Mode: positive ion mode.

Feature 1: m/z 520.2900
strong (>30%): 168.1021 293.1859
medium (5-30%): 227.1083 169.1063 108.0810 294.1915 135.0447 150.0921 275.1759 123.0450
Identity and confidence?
Fragments with one fitting formula: 150.0921 C9H12NO+, 108.0810 C7H10N+. It comes off at 5.2 min.

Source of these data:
Organism or sample type: Rattus norvegicus
Instrument: Q Exactive
Preparation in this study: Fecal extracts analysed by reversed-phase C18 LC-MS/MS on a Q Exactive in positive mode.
Sample: setting: normal light-dark cycle; material: feces; treatment: prebiotic diet
Study: ONR Primary - Rat - fecal
